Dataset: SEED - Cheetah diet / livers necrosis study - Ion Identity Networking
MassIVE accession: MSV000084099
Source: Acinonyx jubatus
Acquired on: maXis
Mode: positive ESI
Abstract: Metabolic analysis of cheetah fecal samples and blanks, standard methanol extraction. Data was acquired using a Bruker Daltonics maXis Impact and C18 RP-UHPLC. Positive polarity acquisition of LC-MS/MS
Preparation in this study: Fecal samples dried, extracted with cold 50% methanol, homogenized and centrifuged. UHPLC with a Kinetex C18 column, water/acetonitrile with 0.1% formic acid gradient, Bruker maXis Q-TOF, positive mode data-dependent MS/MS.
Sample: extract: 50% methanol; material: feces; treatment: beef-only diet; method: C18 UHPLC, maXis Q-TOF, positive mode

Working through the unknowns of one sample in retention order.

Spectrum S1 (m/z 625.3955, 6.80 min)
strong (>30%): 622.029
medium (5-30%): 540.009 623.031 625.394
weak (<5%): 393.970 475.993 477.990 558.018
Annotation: Best ion formula, uncertain: C34H57O10+. The call may need more than this one scan. Much of the strong signal is not assigned to this ion.

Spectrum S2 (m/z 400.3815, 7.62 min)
strong (>30%): 311.294 [C20H39O2+ loss of C4H11NO] 312.299
medium (5-30%): 400.382 [C24H50NO3+ precursor]
weak (<5%): 283.266
Annotation: Best ion formula, uncertain: C24H50NO3+. Confidence 0.86.
Candidates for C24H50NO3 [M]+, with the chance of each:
2-hydroxyethyl-dimethyl-(2-octadecanoyloxyethyl)azanium, CCCCCCCCCCCCCCCCCC(=O)OCC[N+](C)(C)CCO: 0.45
not listed: 0.55

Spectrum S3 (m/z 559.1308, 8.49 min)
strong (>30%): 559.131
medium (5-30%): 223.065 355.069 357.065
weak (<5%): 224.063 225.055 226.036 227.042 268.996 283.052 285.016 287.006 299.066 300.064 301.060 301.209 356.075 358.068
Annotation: Likely siloxane background ion. This scan alone may not settle the call. Confidence 0.89.

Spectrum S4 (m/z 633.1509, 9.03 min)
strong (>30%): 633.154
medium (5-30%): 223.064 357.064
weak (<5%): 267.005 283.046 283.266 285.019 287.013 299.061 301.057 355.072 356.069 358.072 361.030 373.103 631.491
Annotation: Likely siloxane background ion. This scan alone may not settle the call. Confidence 0.93.

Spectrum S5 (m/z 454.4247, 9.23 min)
strong (>30%): 138.128 [C9H16N+] 166.123 [C10H16NO+] 184.134 [C10H18NO2+] 270.315 [C18H40N+] 436.415 [C28H54NO2+ loss of H2O]
medium (5-30%): 121.101 [C9H13+] 167.124 268.301 [C18H38N+] 269.306 271.319 408.420 [C27H54NO+ loss of CH2O2] 409.424 437.418
weak (<5%): 149.134 184.890
Annotation: [M+H]+ of C28H55NO3; a weak lead is 10-(octadecylamino)-10-oxodecanoic acid, CCCCCCCCCCCCCCCCCCNC(=O)CCCCCCCCC(=O)O or something close to it. Likely class: Fatty Acyls. Confidence 0.69.
Candidates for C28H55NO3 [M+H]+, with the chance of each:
10-(octadecylamino)-10-oxodecanoic acid, CCCCCCCCCCCCCCCCCCNC(=O)CCCCCCCCC(=O)O: 0.69
not listed: 0.31

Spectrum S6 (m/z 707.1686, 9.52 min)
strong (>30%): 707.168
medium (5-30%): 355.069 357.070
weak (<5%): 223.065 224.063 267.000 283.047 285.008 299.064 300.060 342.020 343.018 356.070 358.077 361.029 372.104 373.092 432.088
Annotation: Likely siloxane background ion. This scan alone may not settle the call. Confidence 0.93.

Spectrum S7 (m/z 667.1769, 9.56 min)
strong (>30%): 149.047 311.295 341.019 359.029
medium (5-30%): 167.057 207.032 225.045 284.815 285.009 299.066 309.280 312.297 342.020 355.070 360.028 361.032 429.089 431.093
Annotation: Likely siloxane background ion. Confidence 0.95.

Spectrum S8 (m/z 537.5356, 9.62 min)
strong (>30%): 282.279 [C18H36NO+]
medium (5-30%): 109.103 184.889 256.264 [C16H34NO+] 281.298 283.282 284.279 299.306 [C18H39N2O+] 300.309 535.407
Annotation: [M+H]+ of C34H68N2O2; a weak lead is N-[2-(hexadecanoylamino)ethyl]hexadecanamide, CCCCCCCCCCCCCCCC(=O)NCCNC(=O)CCCCCCCCCCCCCCC or something close to it. Likely class: Fatty Acyls. This scan alone may not settle the call. Confidence 0.68.
Candidates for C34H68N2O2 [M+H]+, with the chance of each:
N-[2-(hexadecanoylamino)ethyl]hexadecanamide, CCCCCCCCCCCCCCCC(=O)NCCNC(=O)CCCCCCCCCCCCCCC: 0.68
not listed: 0.32
